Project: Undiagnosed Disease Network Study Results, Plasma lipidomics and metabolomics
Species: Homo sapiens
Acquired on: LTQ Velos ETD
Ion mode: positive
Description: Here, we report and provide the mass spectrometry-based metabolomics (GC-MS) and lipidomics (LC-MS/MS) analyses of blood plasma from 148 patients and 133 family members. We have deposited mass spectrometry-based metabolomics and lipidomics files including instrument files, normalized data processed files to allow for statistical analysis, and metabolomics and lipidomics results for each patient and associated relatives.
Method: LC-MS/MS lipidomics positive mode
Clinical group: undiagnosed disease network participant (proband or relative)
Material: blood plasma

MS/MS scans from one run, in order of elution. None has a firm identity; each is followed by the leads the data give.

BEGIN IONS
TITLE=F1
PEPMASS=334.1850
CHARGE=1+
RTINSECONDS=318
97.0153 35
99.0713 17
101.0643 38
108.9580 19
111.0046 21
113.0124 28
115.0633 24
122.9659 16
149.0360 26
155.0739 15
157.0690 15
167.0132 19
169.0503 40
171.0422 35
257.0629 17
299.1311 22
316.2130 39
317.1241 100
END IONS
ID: Composition C15H28NO7+; not identified further. A better scan would help confirm this. Much of the strong signal is not assigned to this ion.

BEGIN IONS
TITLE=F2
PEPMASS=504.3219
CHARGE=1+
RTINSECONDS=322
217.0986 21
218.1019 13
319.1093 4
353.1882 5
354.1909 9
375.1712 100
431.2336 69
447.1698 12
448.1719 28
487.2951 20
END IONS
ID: Ion formula probably C29H47NO4P+.
Chance of each structure for C29H43O4P [M+NH4]+: CC(C)(C)c1cc2c(c(C(C)(C)C)c1)OP(=O)(O)Oc1c(cc(C(C)(C)C)cc1C(C)(C)C)C2, p=0.47; none of these, p=0.53
Assigned peaks: 217.0986 C10H18O3P+; 319.1093 C17H20O4P+; 353.1882 C19H30O4P+; 375.1712 C21H28O4P+; 431.2336 C25H36O4P+ (loss of C4H11N); 487.2951 C29H44O4P+ (loss of NH3)

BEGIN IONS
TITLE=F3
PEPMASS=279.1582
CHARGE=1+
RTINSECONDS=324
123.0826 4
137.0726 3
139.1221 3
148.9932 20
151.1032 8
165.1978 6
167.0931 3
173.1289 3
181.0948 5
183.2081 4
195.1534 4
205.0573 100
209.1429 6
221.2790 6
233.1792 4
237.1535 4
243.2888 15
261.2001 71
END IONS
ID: Composition C16H23O4+; not identified further. A better scan would help confirm this. Much of the strong signal is not assigned to this ion.

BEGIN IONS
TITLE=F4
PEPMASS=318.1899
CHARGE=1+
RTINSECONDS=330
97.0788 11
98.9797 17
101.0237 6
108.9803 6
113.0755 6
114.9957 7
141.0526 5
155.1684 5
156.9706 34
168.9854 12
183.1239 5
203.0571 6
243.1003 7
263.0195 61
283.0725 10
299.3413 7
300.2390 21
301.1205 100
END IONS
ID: Composition C15H28NO6+; not identified further. A better scan would help confirm this. Much of the strong signal is not assigned to this ion.

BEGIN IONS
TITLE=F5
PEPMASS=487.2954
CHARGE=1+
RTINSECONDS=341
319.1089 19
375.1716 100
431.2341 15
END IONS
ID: Tentatively CC(C)(C)c1cc2c(c(C(C)(C)C)c1)OP(=O)(O)Oc1c(cc(C(C)(C)C)cc1C(C)(C)C)C2 (C29H43O4P, [M+H]+). Likely class: Organic phosphoric acids and derivatives.
Chance of each structure for C29H43O4P [M+H]+: CC(C)(C)c1cc2c(c(C(C)(C)C)c1)OP(=O)(O)Oc1c(cc(C(C)(C)C)cc1C(C)(C)C)C2, p=0.54; CC(C)(C)c1ccc2c(C(C)(C)C)c1Cc1c(C(C)(C)C)ccc(c1C(C)(C)C)OP(=O)(O)O2, p=0.04; COP1(=O)Oc2c(cc(C(C)(C)C)cc2C(C)(C)C)-c2cc(C(C)(C)C)cc(C(C)(C)C)c2O1, p=0.04; CC(C)(C)c1cc2c(c(C(C)(C)C)c1)Cc1c(cc(C(C)(C)C)cc1C(C)(C)C)OP(=O)(O)O2, p=0.04; none of these, p=0.34
Assigned peaks: 319.1089 C17H20O4P+; 375.1716 C21H28O4P+; 431.2341 C25H36O4P+ (loss of C4H8)

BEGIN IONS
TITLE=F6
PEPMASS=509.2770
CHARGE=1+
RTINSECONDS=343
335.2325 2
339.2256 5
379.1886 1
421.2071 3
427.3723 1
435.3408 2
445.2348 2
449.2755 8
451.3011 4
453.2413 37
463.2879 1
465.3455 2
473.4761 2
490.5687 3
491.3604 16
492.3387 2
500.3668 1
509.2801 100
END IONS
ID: Composition C29H43NaO4P+; not identified further. This ion alone may not settle the call.

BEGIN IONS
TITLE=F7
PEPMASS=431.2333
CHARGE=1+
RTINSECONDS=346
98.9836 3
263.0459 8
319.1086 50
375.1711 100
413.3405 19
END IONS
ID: Mass differences fit C4H8 to 375.1711. Formula candidates: C25H36O4P+ (69% of fragment height). The first would be C25H35O4P as [M+H]+. Under C25H36O4P+: main product ions: 375.1711 C21H28O4P+, 319.1086 C17H20O4P+, 263.0459 C13H12O4P+.

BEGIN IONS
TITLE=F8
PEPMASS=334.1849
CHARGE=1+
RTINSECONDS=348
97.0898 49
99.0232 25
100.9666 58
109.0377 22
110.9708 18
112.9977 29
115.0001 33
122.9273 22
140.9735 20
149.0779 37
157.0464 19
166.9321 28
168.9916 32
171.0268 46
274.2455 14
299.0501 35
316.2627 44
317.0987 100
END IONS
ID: Composition C15H28NO7+; not identified further. A better scan would help confirm this. Much of the strong signal is not assigned to this ion.

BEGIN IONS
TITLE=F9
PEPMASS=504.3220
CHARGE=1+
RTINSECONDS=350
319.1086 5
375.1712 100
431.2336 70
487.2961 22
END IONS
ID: Ion formula probably C29H47NO4P+.
Chance of each structure for C29H43O4P [M+NH4]+: CC(C)(C)c1cc2c(c(C(C)(C)C)c1)OP(=O)(O)Oc1c(cc(C(C)(C)C)cc1C(C)(C)C)C2, p=0.47; none of these, p=0.53
Assigned peaks: 319.1086 C17H20O4P+; 375.1712 C21H28O4P+; 431.2336 C25H36O4P+ (loss of C4H11N); 487.2961 C29H44O4P+ (loss of NH3)

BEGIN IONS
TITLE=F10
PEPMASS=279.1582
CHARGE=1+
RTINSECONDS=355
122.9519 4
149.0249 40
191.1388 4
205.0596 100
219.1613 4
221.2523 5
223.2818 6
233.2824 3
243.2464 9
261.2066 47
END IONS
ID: Composition C16H23O4+; not identified further. A better scan would help confirm this. Much of the strong signal is not assigned to this ion.

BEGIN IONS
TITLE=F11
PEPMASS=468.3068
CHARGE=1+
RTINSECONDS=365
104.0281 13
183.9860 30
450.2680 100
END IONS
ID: Ion formula probably C22H47NO7P+. A better scan would help confirm this. Much of the strong signal is not assigned to this ion.

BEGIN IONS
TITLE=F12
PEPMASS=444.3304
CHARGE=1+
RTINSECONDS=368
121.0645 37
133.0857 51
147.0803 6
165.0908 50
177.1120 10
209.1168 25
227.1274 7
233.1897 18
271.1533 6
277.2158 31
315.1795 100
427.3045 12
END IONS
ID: Likely CC(C)(C)CC(C)(C)c1ccc(OCCOCCOCCOCCOCCO)cc1 (C24H42O6, [M+NH4]+). Likely class: Benzene and substituted derivatives.
Chance of each structure for C24H42O6 [M+NH4]+: CC(C)(C)CC(C)(C)c1ccc(OCCOCCOCCOCCOCCO)cc1, p=0.71; CCCCCC(C)(C)c1ccc(OCCOCCOCCOCCOCCO)cc1, p=0.04; none of these, p=0.25
Assigned peaks: 121.0645 C8H9O+; 147.0803 C10H11O+; 165.0908 C10H13O2+; 209.1168 C12H17O3+; 227.1274 C12H19O4+; 233.1897 C16H25O+ from *CCOc1ccc(C(C)(C)CC(C)(C)C)cc1; 271.1533 C14H23O5+; 315.1795 C16H27O6+ from *c1ccc(OCCOCCOCCOCCOCCO)cc1; 427.3045 C24H43O6+ (loss of NH3)

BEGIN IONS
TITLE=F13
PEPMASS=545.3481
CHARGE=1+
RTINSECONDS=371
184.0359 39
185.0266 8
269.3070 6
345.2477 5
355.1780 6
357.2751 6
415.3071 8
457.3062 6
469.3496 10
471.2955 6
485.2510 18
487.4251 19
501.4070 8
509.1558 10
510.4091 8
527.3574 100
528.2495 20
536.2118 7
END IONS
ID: Ion formula probably C31H50N2O4P+. This ion alone may not settle the call. Much of the strong signal is not assigned to this ion.

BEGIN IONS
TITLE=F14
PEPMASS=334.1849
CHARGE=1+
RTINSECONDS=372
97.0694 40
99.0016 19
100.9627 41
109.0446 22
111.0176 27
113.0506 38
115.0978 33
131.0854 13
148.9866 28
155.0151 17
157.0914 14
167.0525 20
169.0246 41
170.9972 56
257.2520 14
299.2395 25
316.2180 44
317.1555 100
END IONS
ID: Composition C15H28NO7+; not identified further. A better scan would help confirm this. Much of the strong signal is not assigned to this ion.

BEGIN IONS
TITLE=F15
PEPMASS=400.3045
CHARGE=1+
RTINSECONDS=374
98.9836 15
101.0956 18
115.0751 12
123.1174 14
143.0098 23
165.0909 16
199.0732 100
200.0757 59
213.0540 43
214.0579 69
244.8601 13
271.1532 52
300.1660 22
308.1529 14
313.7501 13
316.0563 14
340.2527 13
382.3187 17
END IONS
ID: Ion formula probably C22H42NO5+. A better scan would help confirm this.

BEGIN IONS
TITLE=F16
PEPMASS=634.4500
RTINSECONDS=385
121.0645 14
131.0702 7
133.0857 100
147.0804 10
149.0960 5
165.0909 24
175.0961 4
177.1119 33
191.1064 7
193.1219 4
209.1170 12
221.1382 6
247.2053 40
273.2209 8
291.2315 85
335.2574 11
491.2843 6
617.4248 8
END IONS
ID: Tentatively Nonoxynol-9, CCCCCCCCCc1ccc(OCCOCCOCCOCCOCCOCCOCCOCCOCCO)cc1 (C33H60O10, [M+NH4]+). Likely class: Phenol ethers.
Chance of each structure for C33H60O10 [M+NH4]+: Nonoxynol-9, CCCCCCCCCc1ccc(OCCOCCOCCOCCOCCOCCOCCOCCOCCO)cc1, p=0.52; CCC(C)CCC(CC)c1ccc(OCCOCCOCCOCCOCCOCCOCCOCCOCCO)cc1, p=0.07; CCC(C)CC(C)(CC)c1ccc(OCCOCCOCCOCCOCCOCCOCCOCCOCCO)cc1, p=0.06; CCCCCCC(C)(C)c1ccc(OCCOCCOCCOCCOCCOCCOCCOCCOCCO)cc1, p=0.05; none of these, p=0.30
Assigned peaks: 121.0645 C8H9O+; 131.0702 C6H11O3+; 133.0857 C6H13O3+; 147.0804 C10H11O+; 149.0960 C10H13O+; 165.0909 C10H13O2+; 175.0961 C8H15O4+; 177.1119 C8H17O4+; 191.1064 C12H15O2+; 209.1170 C12H17O3+; 221.1382 C10H21O5+; 247.2053 C17H27O+; 273.2209 C19H29O+; 291.2315 C19H31O2+; 335.2574 C21H35O3+; 491.2843 C24H43O10+; 617.4248 C33H61O10+ (loss of NH3)

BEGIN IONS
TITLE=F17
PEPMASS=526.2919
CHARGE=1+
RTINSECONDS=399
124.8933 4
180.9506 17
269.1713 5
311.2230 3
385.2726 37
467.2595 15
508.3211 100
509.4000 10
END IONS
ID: Ion formula probably C30H36N7O2+. A better scan would help confirm this.

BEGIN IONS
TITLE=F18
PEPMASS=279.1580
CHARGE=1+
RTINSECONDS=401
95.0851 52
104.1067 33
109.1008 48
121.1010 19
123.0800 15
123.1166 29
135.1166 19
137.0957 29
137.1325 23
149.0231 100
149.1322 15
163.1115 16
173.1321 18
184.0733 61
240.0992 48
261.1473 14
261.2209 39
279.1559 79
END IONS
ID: Mass differences fit H2O to 261.1473. By mass alone: 173.1321 C13H17+, 163.1115 C11H15O+, 149.1322 C11H17+, 137.1325 C10H17+, 137.0957 C9H13O+, 135.1166 C10H15+, 123.1166 C9H15+, 123.0800 C8H11O+, 121.1010 C9H13+, 109.1008 C8H13+, 104.1067 C5H14NO+, 95.0851 C7H11+.

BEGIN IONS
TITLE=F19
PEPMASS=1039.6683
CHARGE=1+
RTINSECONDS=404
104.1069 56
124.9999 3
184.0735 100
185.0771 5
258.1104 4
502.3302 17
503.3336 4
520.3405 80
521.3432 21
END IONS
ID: Ion formula probably C52H101N2O14P2+. Likely class: Glycerophospholipids.
Assigned peaks: 104.1069 C5H14NO+; 184.0735 C5H15NO4P+

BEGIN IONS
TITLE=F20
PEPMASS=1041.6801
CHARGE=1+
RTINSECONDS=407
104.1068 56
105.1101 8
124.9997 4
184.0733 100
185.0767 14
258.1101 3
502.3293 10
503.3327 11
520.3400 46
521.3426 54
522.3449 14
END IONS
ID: Ion formula probably C52H101N2O14P2+. What was isolated is the M+2 isotope of that ion.

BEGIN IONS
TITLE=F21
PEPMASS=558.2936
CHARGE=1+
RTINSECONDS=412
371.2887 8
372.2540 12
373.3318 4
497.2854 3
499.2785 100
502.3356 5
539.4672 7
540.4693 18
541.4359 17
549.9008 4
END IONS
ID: Composition C26H50KNO7P+; not identified further. This ion alone may not settle the call.

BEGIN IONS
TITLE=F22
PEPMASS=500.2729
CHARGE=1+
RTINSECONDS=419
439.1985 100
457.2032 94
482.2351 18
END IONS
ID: Composition C23H44NNaO7P+; not identified further. A better scan would help confirm this. Much of the strong signal is not assigned to this ion.

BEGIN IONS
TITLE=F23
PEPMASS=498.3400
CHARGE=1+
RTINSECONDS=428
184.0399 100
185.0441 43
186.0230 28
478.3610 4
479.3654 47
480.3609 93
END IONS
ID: Ion formula probably C27H48NO7+. Much of the strong signal is not assigned to this ion.

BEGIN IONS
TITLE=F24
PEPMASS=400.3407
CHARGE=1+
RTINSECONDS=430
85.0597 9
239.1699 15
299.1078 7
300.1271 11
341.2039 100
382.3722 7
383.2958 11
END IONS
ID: Composition C23H46NO4+; not identified further. A better scan would help confirm this. Much of the strong signal is not assigned to this ion.

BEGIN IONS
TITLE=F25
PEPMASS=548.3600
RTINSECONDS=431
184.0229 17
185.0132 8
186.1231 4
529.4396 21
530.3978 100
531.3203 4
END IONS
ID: Ion formula probably C28H53NO7P+. What was isolated is the M+2 isotope of that ion.
